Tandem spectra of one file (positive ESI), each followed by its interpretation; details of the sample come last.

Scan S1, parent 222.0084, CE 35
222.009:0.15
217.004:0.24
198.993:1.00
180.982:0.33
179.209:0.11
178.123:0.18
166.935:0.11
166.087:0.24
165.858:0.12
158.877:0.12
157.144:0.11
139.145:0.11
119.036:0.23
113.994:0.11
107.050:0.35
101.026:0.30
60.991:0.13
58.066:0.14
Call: Fragments with one fitting formula: 119.036 C5H3N4+. It comes off at 871 s.

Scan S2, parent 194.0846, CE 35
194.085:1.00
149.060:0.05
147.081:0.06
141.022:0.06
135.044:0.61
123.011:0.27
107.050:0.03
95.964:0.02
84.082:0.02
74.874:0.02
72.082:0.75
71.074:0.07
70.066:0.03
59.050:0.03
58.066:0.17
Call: Tentative composition C7H16NO3S+. It comes off at 887 s.
Fragment ions: 194.085 C7H16NO3S+ (precursor); 123.011 C3H7O3S+ (C4H9N lost); 72.082 C4H10N+; 58.066 C3H8N+

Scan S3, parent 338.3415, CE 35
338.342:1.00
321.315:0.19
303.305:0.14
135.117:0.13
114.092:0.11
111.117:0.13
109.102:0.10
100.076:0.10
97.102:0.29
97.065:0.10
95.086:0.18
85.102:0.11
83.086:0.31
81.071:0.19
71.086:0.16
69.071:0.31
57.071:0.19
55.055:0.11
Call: C22H44NO+; most likely C22H43NO as [M+H]+. No structure assigned. It comes off at 877 s.
Fragment ions: 338.342 C22H44NO+ (precursor); 321.315 C22H41O+ (NH3 lost); 135.117 C10H15+; 114.092 C6H12NO+; 111.117 C8H15+; 109.102 C8H13+; 100.076 C5H10NO+; 97.102 C7H13+; 97.065 C6H9O+; 95.086 C7H11+; 85.102 C6H13+; 83.086 C6H11+; 81.071 C6H9+; 71.086 C5H11+; 69.071 C5H9+; 57.071 C4H9+; 55.055 C4H7+

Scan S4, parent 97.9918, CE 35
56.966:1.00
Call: Likely inorganic or metal-containing ion. This scan alone may not settle the call. It comes off at 873 s.

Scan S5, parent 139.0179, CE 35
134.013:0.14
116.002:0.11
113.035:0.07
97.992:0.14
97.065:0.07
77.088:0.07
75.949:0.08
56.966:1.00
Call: Reads as calcium adduct ion (CaC4H7N2O+). This scan alone may not settle the call. It comes off at 881 s.

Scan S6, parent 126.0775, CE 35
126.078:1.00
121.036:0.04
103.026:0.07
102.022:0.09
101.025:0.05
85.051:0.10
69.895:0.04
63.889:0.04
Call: Composition C4H8N5+; not identified further. This scan alone may not settle the call. The spectrum may be mixed. It comes off at 890 s.

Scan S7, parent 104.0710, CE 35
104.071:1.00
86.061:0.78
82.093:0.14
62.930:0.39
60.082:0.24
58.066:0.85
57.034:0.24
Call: Likely 3-aminoisobutanoic acid, CC(CN)C(=O)O (C4H9NO2, [M+H]+). It comes off at 870 s.
Fragment ions: 104.071 C4H10NO2+ (precursor); 86.061 C4H8NO+ (H2O lost); 60.082 C3H10N+ (CO2 lost); 58.066 C3H8N+ (CH2O2 lost); 57.034 C3H5O+ (CH5NO lost)
Possible structures for C4H9NO2 [M+H]+ (probability): 3-aminoisobutanoic acid, CC(CN)C(=O)O (76%); none of these (24%)

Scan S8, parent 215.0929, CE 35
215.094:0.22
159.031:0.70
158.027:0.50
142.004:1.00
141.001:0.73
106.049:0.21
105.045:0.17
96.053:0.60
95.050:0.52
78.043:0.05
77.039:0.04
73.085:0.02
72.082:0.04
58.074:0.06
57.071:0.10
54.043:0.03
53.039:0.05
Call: Losses from the precursor: C4H8 to 159.031. Fragments with one fitting formula: 105.045 C6H5N2+, 95.050 C6H7O+. It comes off at 874 s.

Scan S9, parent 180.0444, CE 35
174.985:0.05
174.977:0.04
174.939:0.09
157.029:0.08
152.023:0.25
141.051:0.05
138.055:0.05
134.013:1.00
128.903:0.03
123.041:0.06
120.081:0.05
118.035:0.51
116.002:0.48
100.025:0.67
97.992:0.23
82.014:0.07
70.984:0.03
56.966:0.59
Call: Not annotated. It comes off at 873 s.

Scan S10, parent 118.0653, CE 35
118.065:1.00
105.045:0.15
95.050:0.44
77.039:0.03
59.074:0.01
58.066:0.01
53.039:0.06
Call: Tentative composition C8H8N+. It comes off at 874 s.

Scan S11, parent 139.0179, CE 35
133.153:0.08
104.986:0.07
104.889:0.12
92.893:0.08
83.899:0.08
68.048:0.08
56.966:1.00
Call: Likely inorganic or metal-containing ion. It comes off at 870 s.

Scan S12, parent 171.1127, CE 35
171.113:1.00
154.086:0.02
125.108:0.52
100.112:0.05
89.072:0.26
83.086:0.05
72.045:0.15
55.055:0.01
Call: C8H15N2O2+; most likely C8H14N2O2 as [M+H]+. No structure assigned. Likely class: Carboxylic acids and derivatives. The spectrum may be mixed. It comes off at 886 s.
Fragment ions: 171.113 C8H15N2O2+ (precursor); 125.108 C7H13N2+ (CH2O2 lost); 100.112 C6H14N+ (C2HNO2 lost); 89.072 C3H9N2O+ (C5H6O lost); 83.086 C6H11+ (C2H4N2O2 lost); 72.045 C3H6NO+ (C5H9NO lost)

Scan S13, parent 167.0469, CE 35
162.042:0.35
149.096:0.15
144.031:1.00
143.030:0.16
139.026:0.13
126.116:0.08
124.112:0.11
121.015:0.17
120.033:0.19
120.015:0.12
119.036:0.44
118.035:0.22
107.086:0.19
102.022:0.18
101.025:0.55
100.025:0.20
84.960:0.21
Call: Tentative composition C5H12O4P+. This ion alone may not settle the call. The spectrum may be mixed. It comes off at 888 s.

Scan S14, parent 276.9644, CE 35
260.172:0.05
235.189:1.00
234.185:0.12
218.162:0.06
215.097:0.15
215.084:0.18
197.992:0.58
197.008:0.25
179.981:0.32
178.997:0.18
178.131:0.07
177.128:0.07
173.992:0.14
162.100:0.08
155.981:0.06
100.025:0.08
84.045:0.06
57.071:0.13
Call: Losses from the precursor: SO3 to 197.008. Fragments with one fitting formula: 57.071 C4H9+. It comes off at 873 s.

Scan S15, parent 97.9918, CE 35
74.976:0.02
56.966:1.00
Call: Likely inorganic or metal-containing ion. This scan alone may not settle the call. It comes off at 890 s.

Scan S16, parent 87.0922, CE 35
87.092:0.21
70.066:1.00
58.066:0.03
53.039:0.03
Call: C4H11N2+; most likely C4H10N2 as [M+H]+. No structure assigned. It comes off at 874 s.
Fragment ions: 87.092 C4H11N2+ (precursor); 70.066 C4H8N+ (NH3 lost)
Possible structures for C4H10N2 [M+H]+ (probability): 2-methylprop-1-ene-1,1-diamine, CC(C)=C(N)N (11%); 1-imino-2-methylpropan-2-amine, CC(C)(N)C=N (4%); but-3-ene-1,1-diamine, C=CCC(N)N (4%); 2-(methylideneamino)propan-2-amine, C=NC(C)(C)N (4%); pyrrolidin-3-amine, NC1CCNC1 (3%); none of these (74%)

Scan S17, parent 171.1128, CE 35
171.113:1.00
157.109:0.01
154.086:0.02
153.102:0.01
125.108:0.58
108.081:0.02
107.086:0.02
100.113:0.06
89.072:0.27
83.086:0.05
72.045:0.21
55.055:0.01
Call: C8H15N2O2+; most likely C8H14N2O2 as [M+H]+. No structure assigned. The spectrum may be mixed. It comes off at 875 s.
Fragment ions: 171.113 C8H15N2O2+ (precursor); 154.086 C8H12NO2+ (NH3 lost); 125.108 C7H13N2+ (CH2O2 lost); 100.113 C6H14N+ (C2HNO2 lost); 89.072 C3H9N2O+ (C5H6O lost); 83.086 C6H11+ (C2H4N2O2 lost); 72.045 C3H6NO+ (C5H9NO lost)

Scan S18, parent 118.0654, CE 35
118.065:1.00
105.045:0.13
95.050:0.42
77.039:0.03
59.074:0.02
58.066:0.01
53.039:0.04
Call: Tentative composition C8H8N+. It comes off at 885 s.

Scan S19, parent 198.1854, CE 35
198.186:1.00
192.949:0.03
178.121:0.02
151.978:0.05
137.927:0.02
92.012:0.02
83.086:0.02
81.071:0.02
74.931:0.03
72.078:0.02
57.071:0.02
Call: Composition C12H24NO+; not identified further. This scan alone may not settle the call. It comes off at 888 s.

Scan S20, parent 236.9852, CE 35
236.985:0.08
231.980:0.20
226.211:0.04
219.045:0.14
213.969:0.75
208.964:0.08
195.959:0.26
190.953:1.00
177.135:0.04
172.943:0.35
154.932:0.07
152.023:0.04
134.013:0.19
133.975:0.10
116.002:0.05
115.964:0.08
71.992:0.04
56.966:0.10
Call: Likely inorganic or metal-containing ion. It comes off at 872 s.

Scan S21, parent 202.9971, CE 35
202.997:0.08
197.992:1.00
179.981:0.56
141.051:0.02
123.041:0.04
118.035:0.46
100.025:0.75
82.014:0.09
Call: Reads as magnesium adduct ion (MgC4H7N2O4S+). It comes off at 889 s.

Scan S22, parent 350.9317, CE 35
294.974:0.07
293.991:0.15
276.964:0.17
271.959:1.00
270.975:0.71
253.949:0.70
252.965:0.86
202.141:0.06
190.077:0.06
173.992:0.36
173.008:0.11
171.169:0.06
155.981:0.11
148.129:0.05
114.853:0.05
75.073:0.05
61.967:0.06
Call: Likely inorganic or metal-containing ion. It comes off at 875 s.

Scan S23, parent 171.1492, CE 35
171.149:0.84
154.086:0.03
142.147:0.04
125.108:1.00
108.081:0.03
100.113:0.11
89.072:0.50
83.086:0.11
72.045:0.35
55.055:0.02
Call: C9H19N2O+; most likely C9H18N2O as [M+H]+. No structure assigned. The spectrum may be mixed. It comes off at 876 s.
Fragment ions: 171.149 C9H19N2O+ (precursor); 125.108 C7H13N2+ (C2H6O lost); 100.113 C6H14N+ (C3H5NO lost); 89.072 C3H9N2O+ (C6H10 lost); 83.086 C6H11+ (C3H8N2O lost); 72.045 C3H6NO+ (C6H13N lost)

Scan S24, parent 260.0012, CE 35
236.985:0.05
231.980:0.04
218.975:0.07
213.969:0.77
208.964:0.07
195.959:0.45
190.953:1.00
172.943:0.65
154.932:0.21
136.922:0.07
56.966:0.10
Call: Likely inorganic or metal-containing ion. It comes off at 890 s.

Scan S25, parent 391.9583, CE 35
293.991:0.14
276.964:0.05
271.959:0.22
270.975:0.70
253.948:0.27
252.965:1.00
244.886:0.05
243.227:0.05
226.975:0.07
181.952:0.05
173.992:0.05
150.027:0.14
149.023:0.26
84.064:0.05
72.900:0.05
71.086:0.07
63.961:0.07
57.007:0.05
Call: Likely inorganic or metal-containing ion. It comes off at 873 s.

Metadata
Instrument: Q Exactive
Study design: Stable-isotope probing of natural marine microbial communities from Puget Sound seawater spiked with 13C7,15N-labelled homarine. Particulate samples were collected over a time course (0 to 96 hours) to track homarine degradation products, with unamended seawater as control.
Method: HILIC positive mode DDA
Run type: pooled QC
Sample: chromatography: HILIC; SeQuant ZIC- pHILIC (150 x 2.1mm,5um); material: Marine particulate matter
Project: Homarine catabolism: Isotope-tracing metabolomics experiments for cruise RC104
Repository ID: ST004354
